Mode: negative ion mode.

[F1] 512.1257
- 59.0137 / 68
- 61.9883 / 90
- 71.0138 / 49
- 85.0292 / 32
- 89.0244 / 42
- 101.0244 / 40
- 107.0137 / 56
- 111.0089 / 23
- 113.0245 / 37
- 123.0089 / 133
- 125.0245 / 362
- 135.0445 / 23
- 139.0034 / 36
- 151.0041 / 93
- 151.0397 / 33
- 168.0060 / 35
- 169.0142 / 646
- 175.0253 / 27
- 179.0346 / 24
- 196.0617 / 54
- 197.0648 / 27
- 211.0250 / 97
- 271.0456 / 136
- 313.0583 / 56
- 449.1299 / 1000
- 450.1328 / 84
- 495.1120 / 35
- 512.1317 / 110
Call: Fragments with one fitting formula: 125.0245 C6H5O3-, 59.0137 C2H3O2-. Collision energy 27.5.

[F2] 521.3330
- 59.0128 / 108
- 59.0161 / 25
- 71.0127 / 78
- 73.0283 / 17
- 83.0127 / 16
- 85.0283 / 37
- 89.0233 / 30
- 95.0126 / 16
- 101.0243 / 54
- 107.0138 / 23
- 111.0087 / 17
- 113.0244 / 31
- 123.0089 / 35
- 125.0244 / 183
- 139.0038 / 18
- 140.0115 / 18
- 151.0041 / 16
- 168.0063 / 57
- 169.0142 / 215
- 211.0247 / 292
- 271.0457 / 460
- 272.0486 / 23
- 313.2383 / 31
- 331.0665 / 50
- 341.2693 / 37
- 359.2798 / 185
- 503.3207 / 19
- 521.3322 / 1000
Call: C26H49O10-; most likely C26H50O10 as [M-H]-. No structure assigned. Collision energy 27.5.
Assigned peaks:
- m/z 101.0243 C4H5O3-
- m/z 113.0244 C5H5O3-
- m/z 125.0244 C6H5O3-
- m/z 168.0063 C7H4O5-•
- m/z 169.0142 C7H5O5-
- m/z 211.0247 C9H7O6-
- m/z 313.2383 C18H33O4-
- m/z 341.2693 C20H37O4- (loss of C6H12O6)
- m/z 359.2798 C20H39O5- (loss of C6H10O5)
- m/z 521.3322 precursor

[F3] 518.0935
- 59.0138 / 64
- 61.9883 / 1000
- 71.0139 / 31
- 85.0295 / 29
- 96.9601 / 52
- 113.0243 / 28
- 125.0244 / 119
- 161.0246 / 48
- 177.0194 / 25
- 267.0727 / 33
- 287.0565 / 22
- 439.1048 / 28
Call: Tentative formulas, best first: C23H20NO13- (95% of fragment height). Under C23H20NO13-: fragment formulas: 161.0246 C9H5O3-, 125.0244 C6H5O3-, 59.0138 C2H3O2-. Collision energy 27.5.

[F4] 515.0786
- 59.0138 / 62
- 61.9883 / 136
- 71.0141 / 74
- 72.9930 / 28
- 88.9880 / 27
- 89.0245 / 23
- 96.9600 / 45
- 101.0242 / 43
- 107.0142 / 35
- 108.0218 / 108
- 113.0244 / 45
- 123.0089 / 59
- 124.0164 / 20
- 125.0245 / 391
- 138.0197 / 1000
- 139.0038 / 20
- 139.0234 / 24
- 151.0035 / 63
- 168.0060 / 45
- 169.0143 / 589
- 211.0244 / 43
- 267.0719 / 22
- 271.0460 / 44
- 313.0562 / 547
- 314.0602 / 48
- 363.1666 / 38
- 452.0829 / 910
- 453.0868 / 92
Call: Fragments with one fitting formula: 125.0245 C6H5O3-, 71.0141 C3H3O2-, 59.0138 C2H3O2-. Collision energy 27.5.

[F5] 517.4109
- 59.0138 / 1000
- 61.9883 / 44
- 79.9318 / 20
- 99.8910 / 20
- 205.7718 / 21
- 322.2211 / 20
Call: Ion formula probably C29H57O7-. Collision energy 27.5.
Assigned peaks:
- m/z 59.0138 C2H3O2-

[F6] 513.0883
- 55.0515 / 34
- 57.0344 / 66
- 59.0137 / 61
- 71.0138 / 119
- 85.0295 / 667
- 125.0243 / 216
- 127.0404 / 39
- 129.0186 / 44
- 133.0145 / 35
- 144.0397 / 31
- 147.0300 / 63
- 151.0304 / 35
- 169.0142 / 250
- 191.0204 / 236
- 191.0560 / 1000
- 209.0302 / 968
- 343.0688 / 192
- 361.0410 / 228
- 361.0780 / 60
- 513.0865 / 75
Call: Ion formula probably C21H21O15-. Collision energy 27.5.
Assigned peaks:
- m/z 57.0344 C3H5O-
- m/z 59.0137 C2H3O2-
- m/z 71.0138 C3H3O2-
- m/z 85.0295 C4H5O2-
- m/z 125.0243 C6H5O3-
- m/z 129.0186 C5H5O4-
- m/z 147.0300 C5H7O5-
- m/z 169.0142 C7H5O5-
- m/z 191.0204 C6H7O7-
- m/z 191.0560 C7H11O6-
- m/z 209.0302 C6H9O8-
- m/z 361.0410 C13H13O12- (loss of C8H8O3)
- m/z 361.0780 C14H17O11- (loss of C7H4O4)
- m/z 513.0865 precursor

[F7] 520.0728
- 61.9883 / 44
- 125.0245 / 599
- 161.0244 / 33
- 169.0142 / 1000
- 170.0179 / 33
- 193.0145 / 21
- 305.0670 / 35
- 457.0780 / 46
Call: Tentative formulas, best first: C22H18NO14- (91% of fragment height); C14H24N3O14P2- (96% of fragment height). The first would be C22H19NO14 as [M-H]-. Under C22H18NO14-: main product ions: 169.0142 C7H5O5-, 125.0245 C6H5O3-. Collision energy 27.5.

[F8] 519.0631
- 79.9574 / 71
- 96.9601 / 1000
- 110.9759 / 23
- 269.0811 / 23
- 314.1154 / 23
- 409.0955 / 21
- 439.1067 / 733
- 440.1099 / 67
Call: Ion formula probably C20H23O12S2-. Collision energy 27.5.
Assigned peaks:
- m/z 96.9601 HO4S-
- m/z 439.1067 C20H23O9S- (loss of SO3)

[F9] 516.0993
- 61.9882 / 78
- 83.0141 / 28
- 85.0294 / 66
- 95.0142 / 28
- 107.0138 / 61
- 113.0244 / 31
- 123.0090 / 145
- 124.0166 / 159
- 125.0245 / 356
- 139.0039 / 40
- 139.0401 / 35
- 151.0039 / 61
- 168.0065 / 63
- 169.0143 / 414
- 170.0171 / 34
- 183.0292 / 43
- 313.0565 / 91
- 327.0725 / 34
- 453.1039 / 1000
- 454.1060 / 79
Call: Ion formula probably C20H22NO15-. Collision energy 27.5.
Assigned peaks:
- m/z 85.0294 C4H5O2-
- m/z 124.0166 C6H4O3-•
- m/z 125.0245 C6H5O3-
- m/z 169.0143 C7H5O5-
- m/z 183.0292 C8H7O5-
- m/z 313.0565 C13H13O9-

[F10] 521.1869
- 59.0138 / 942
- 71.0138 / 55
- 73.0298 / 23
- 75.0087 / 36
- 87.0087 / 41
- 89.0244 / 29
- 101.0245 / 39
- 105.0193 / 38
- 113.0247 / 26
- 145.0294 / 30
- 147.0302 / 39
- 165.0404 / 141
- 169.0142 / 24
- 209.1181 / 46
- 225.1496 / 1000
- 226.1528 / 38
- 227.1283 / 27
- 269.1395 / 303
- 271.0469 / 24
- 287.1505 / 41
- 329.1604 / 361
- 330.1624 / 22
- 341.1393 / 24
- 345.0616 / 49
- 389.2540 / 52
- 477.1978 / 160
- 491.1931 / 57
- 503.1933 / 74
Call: Ion formula probably C22H33O14-. Collision energy 27.5.
Assigned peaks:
- m/z 59.0138 C2H3O2-
- m/z 71.0138 C3H3O2-
- m/z 87.0087 C3H3O3-
- m/z 165.0404 C5H9O6-
- m/z 209.1181 C12H17O3-
- m/z 225.1496 C13H21O3-
- m/z 269.1395 C14H21O5-
- m/z 287.1505 C14H23O6-
- m/z 329.1604 C16H25O7- (loss of C6H8O7)
- m/z 477.1978 C21H33O12- (loss of CO2)

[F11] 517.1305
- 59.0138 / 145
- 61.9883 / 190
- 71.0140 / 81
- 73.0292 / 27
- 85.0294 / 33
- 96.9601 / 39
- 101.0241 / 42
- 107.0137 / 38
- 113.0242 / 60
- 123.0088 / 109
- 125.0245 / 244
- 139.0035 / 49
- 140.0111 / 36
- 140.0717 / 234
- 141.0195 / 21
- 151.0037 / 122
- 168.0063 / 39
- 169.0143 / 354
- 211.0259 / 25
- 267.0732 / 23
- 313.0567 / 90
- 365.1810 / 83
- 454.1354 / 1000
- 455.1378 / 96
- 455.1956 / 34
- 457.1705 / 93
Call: Fragments with one fitting formula: 140.0717 C7H10NO2-, 125.0245 C6H5O3-, 113.0242 C5H5O3-, 71.0140 C3H3O2-, 59.0138 C2H3O2-. Collision energy 27.5.

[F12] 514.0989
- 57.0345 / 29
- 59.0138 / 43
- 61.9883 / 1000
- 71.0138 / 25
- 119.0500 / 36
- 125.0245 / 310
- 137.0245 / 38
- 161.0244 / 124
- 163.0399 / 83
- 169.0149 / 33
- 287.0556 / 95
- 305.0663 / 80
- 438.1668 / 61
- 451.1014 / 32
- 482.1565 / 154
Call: Tentative formulas, best first: C24H20NO12- (78% of fragment height); C16H26N3O12P2- (83% of fragment height). Under C24H20NO12-: main product ions: 305.0663 C15H13O7-, 287.0556 C15H11O6-, 163.0399 C9H7O3-, 161.0244 C9H5O3-, 125.0245 C6H5O3-, 59.0138 C2H3O2-. Collision energy 27.5.

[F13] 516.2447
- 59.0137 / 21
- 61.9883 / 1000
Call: Ion formula probably C24H38NO11-. Collision energy 27.5.

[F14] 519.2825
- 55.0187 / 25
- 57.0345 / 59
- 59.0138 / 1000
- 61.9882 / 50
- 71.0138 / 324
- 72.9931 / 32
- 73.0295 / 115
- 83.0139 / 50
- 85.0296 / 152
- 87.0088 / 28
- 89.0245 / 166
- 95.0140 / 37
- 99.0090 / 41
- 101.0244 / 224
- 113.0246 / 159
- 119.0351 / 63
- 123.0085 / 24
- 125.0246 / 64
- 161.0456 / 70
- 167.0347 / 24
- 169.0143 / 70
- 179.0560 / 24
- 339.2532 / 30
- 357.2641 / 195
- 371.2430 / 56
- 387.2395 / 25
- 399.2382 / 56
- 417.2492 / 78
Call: Ion formula probably C25H43O11-. Collision energy 27.5.
Assigned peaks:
- m/z 57.0345 C3H5O-
- m/z 59.0138 C2H3O2-
- m/z 71.0138 C3H3O2-
- m/z 73.0295 C3H5O2-
- m/z 83.0139 C4H3O2-
- m/z 85.0296 C4H5O2-
- m/z 89.0245 C3H5O3-
- m/z 99.0090 C4H3O3-
- m/z 101.0244 C4H5O3-
- m/z 113.0246 C5H5O3-
- m/z 119.0351 C4H7O4-
- m/z 125.0246 C6H5O3-
- m/z 161.0456 C6H9O5-
- m/z 169.0143 C7H5O5-
- m/z 357.2641 C20H37O5- (loss of C5H6O6)
- m/z 399.2382 C21H35O7- (loss of C4H8O4)
- m/z 417.2492 C21H37O8- (loss of C4H6O3)

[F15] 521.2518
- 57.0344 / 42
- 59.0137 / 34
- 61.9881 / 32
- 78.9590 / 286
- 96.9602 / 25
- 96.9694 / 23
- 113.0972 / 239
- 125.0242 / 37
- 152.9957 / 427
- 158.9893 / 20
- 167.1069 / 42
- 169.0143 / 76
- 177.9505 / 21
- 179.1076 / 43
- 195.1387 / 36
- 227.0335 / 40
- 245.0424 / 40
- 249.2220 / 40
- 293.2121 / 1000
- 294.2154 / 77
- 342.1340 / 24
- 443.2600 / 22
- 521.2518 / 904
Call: Tentatively the lipid LPG 18:3;O (C24H43O10P, [M-H]-). Collision energy 27.5.
Assigned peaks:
- m/z 57.0344 C3H5O-
- m/z 78.9590 O3P-
- m/z 113.0972 C7H13O-
- m/z 152.9957 C3H6O5P-
- m/z 169.0143 C7H5O5-
- m/z 179.1076 C11H15O2-
- m/z 227.0335 C6H12O7P-
- m/z 249.2220 C17H29O-
- m/z 293.2121 C18H29O3-
- m/z 521.2518 precursor

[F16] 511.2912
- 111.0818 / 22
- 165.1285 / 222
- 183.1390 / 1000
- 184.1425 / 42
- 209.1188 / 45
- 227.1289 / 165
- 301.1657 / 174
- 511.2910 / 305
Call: Ion formula probably C27H43O9-. Collision energy 27.5.
Assigned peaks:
- m/z 165.1285 C11H17O-
- m/z 183.1390 C11H19O2-
- m/z 209.1188 C12H17O3-
- m/z 227.1289 C12H19O4-
- m/z 301.1657 C15H25O6-
- m/z 511.2910 precursor

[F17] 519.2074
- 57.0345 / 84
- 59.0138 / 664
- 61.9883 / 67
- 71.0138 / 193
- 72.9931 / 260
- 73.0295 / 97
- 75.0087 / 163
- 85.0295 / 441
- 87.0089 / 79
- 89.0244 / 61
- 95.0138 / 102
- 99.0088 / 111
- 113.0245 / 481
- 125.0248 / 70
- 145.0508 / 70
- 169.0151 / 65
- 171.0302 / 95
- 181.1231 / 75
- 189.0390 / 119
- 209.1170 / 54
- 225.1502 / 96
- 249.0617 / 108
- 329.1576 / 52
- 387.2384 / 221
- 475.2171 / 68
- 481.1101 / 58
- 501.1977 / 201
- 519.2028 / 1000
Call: Losses from the precursor: H2O to 501.1977, CO2 to 475.2171. Tentative formulas, best first: C23H35O13- (96% of fragment height). Under C23H35O13-: fragments: 501.1977 C23H33O12-, 387.2384 C20H35O7-, 249.0617 C9H13O8-, 225.1502 C13H21O3-, 181.1231 C11H17O2-, 171.0302 C7H7O5-, 169.0151 C7H5O5-, 145.0508 C6H9O4-, 125.0248 C6H5O3-, 113.0245 C5H5O3-, 99.0088 C4H3O3-, 95.0138 C5H3O2-, 89.0244 C3H5O3-, 87.0089 C3H3O3-, 85.0295 C4H5O2-, 75.0087 C2H3O3-, 73.0295 C3H5O2-, 72.9931 C2HO3-, 71.0138 C3H3O2-, 59.0138 C2H3O2-, 57.0345 C3H5O-. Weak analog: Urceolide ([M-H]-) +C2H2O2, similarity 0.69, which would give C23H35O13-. Collision energy 27.5.

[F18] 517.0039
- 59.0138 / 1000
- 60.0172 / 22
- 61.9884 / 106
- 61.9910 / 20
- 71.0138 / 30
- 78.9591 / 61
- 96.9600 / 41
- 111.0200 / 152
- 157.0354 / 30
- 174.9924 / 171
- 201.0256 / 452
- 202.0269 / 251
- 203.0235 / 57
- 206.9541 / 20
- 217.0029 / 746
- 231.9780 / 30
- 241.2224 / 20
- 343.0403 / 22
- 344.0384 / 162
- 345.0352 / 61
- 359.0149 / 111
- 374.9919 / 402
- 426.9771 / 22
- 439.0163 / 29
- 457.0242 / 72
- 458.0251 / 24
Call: Fragments with one fitting formula: 111.0200 C4H3N2O2-, 59.0138 C2H3O2-. Collision energy 27.5.

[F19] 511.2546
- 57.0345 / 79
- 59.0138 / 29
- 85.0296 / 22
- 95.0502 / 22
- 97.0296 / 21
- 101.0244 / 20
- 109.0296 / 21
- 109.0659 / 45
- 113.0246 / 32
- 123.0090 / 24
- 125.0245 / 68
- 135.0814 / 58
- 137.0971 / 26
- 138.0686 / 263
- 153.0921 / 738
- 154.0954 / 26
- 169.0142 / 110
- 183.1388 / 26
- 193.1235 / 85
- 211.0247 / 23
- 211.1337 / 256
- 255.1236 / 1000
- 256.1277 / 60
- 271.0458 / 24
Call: Ion formula probably C26H39O10-. Collision energy 27.5.
Assigned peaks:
- m/z 57.0345 C3H5O-
- m/z 109.0659 C7H9O-
- m/z 125.0245 C6H5O3-
- m/z 135.0814 C9H11O-
- m/z 138.0686 C8H10O2-•
- m/z 153.0921 C9H13O2-
- m/z 169.0142 C7H5O5-
- m/z 193.1235 C12H17O2-
- m/z 211.1337 C12H19O3-
- m/z 255.1236 C13H19O5-

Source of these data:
Source given for the study: Calliandra haematocephala
Mass spectrometer: Q Exactive
Dataset: Reference metabolome of Calliandra haematocephala, several tissues, redundant spectra removed
